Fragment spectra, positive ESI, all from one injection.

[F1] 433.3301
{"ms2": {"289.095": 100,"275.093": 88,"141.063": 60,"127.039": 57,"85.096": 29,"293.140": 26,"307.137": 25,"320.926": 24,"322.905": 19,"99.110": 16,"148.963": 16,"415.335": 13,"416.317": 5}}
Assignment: Ion formula probably C27H45O4+. Some main peaks are unassigned, so the spectrum may be mixed. Retention 73.6 min.

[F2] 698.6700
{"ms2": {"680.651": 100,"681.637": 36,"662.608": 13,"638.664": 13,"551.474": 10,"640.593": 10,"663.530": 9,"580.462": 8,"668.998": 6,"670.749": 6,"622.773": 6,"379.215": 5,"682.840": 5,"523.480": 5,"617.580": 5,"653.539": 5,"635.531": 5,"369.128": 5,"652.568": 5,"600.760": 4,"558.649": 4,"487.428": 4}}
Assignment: Likely inorganic or metal-containing ion. Estimated probability 0.65. Retention 73.7 min.

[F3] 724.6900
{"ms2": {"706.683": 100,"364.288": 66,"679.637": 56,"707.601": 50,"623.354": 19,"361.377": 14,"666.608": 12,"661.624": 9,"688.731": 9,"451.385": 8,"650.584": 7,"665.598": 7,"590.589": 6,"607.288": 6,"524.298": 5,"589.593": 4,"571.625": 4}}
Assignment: Mass differences fit H2O to 706.683. Formula candidates: C44H90N3O4+ 0.16. Retention 73.8 min.

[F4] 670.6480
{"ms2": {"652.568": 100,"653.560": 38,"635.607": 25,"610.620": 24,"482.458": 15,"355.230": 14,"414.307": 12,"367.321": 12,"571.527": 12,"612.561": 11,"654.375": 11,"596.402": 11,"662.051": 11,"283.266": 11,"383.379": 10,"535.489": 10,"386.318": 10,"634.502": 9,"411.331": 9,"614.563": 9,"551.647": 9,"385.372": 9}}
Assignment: Ion formula probably C45H84NO2+. Retention 73.9 min.

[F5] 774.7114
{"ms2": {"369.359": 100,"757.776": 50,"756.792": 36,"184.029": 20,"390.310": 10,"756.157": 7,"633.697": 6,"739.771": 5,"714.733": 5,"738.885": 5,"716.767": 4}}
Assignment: Ion formula probably C53H92NO2+. Retention 74.0 min.

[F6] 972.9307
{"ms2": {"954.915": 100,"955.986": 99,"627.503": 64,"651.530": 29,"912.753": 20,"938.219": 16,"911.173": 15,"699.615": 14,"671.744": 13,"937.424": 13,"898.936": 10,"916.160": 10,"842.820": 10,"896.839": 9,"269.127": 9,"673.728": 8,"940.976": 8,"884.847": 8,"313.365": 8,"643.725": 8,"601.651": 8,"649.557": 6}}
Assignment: Ion formula probably C63H122NO5+. Retention 74.0 min.

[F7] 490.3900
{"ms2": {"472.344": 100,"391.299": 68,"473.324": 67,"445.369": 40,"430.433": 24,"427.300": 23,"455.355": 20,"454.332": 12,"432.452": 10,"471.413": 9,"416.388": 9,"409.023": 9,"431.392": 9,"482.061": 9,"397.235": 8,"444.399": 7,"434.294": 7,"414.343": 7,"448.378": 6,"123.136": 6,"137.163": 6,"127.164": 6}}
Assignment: Ion formula probably C30H52NO4+. A better scan would help confirm this. Some main peaks are unassigned, so the spectrum may be mixed. Retention 74.4 min.

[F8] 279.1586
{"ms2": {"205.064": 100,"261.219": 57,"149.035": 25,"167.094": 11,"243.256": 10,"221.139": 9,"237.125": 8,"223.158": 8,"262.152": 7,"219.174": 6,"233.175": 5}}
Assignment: Composition C16H23O4+; not identified further. A better scan would help confirm this. Some main peaks are unassigned, so the spectrum may be mixed. Retention 74.4 min.

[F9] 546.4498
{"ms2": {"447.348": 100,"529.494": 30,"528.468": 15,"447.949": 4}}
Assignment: Ion formula probably C34H60NO4+. Estimated probability 0.54. Retention 74.5 min.
Assigned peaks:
m/z 447.348 C28H47O4+ loss of C6H13N

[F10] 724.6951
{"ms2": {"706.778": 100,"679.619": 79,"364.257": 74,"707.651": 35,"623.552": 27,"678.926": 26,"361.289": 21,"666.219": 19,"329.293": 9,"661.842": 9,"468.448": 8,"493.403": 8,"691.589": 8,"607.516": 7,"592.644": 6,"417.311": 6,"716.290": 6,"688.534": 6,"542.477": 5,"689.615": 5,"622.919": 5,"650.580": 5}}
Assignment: Ion formula probably C49H90NO2+. Retention 74.8 min.

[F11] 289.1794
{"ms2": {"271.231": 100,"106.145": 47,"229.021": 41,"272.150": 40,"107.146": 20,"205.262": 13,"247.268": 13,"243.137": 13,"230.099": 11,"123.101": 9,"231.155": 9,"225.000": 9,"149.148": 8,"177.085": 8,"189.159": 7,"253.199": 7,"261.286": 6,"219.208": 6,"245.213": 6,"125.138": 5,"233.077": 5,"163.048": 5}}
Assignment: Ion formula probably C18H25O3+. A better scan would help confirm this. Some main peaks are unassigned, so the spectrum may be mixed. Retention 75.1 min.

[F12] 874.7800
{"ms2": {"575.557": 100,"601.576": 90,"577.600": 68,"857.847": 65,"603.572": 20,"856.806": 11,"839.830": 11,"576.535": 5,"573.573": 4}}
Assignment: Ion formula probably C55H104NO6+. Retention 75.1 min.

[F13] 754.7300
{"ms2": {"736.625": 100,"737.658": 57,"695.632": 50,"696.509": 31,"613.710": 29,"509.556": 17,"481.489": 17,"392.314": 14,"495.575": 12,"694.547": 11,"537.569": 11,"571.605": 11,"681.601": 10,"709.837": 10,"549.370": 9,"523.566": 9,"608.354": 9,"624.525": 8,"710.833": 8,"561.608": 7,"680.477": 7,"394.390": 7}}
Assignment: Ion formula probably C47H96NO5+. A better scan would help confirm this. Retention 75.3 min.

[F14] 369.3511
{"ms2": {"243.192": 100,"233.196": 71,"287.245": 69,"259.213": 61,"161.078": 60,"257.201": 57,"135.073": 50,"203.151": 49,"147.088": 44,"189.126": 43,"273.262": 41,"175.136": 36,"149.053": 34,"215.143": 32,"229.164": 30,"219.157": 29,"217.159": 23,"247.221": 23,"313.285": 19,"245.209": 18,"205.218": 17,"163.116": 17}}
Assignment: Composition C27H45+; not identified further. A better scan would help confirm this. Some main peaks are unassigned, so the spectrum may be mixed. Retention 75.4 min.

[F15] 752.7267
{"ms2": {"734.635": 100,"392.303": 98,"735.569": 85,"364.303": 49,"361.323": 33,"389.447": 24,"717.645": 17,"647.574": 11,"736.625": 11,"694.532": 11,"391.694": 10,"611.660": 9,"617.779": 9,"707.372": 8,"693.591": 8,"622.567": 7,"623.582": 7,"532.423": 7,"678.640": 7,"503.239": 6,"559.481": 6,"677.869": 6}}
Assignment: Ion formula probably C51H94NO2+. Some main peaks are unassigned, so the spectrum may be mixed. Retention 75.7 min.

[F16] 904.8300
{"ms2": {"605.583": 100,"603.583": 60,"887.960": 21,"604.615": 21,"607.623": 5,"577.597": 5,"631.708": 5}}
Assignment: Composition C57H110NO6+; not identified further. A better scan would help confirm this. Retention 75.9 min.

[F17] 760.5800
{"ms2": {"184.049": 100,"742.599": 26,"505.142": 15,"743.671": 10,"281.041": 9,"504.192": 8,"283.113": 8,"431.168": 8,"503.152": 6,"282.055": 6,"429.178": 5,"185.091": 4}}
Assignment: Ion formula probably C42H83NO8P+. A better scan would help confirm this. Estimated probability 0.76. Retention 76.0 min.
Assigned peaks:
m/z 281.041 C9H14O8P+

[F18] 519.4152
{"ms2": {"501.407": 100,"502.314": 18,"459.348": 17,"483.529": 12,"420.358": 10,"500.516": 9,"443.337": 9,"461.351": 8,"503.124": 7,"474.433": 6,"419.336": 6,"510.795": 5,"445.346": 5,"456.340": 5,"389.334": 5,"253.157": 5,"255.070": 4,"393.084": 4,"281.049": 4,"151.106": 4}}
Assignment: Ion formula probably C31H55N2O4+. Estimated probability 0.56. Retention 76.2 min.
Assigned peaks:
m/z 501.407 C31H53N2O3+ loss of H2O
m/z 459.348 C29H47O4+ loss of C2H8N2

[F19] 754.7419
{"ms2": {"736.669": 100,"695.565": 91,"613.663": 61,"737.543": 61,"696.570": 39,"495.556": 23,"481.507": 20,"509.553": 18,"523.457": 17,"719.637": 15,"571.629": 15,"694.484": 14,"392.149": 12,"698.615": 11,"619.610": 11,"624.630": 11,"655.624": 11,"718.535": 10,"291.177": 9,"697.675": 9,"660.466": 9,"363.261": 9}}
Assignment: Ion formula probably C51H96NO2+. Retention 76.5 min.

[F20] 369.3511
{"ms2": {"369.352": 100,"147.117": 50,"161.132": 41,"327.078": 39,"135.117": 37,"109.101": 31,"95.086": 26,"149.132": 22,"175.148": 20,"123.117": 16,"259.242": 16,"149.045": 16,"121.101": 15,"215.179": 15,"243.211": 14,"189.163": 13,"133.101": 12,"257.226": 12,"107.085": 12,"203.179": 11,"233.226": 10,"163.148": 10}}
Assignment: [M+H-H2O]+ of C27H46O; a weak lead is Cholesterol, CC(C)CCCC(C)C1CCC2C3CC=C4CC(O)CCC4(C)C3CCC12C or something close to it. Class: Steroids and steroid derivatives. Estimated probability 0.60. Retention 76.7 min.
Assigned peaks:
m/z 369.352 C27H45+ (precursor)
m/z 259.242 C19H31+
m/z 257.226 C19H29+
m/z 243.211 C18H27+
m/z 233.226 C17H29+
m/z 215.179 C16H23+
m/z 203.179 C15H23+
m/z 189.163 C14H21+
m/z 175.148 C13H19+
m/z 163.148 C12H19+
m/z 161.132 C12H17+
m/z 149.132 C11H17+
m/z 147.117 C11H15+
m/z 135.117 C10H15+
m/z 133.101 C10H13+
m/z 123.117 C9H15+
m/z 121.101 C9H13+
m/z 109.101 C8H13+
m/z 107.085 C8H11+
m/z 95.086 C7H11+
Structure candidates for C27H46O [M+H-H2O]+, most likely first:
0.30 Cholesterol, CC(C)CCCC(C)C1CCC2C3CC=C4CC(O)CCC4(C)C3CCC12C
0.70 something else

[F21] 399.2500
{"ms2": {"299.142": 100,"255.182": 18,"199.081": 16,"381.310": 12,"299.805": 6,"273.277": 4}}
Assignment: Composition C18H40O7P+; not identified further. A better scan would help confirm this. Some main peaks are unassigned, so the spectrum may be mixed. Retention 77.1 min.

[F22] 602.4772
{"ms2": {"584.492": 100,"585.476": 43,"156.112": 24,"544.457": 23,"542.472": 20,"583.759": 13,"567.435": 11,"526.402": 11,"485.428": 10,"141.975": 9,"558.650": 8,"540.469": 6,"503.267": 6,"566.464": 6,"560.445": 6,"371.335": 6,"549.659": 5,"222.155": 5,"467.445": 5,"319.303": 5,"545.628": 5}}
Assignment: Ion formula probably C37H64NO5+. A better scan would help confirm this. Retention 77.1 min.

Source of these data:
Species: Mus musculus
Acquired on: LTQ Orbitrap Velos
Time: 7 days
Method: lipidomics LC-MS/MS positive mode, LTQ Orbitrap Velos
Material: lung
Data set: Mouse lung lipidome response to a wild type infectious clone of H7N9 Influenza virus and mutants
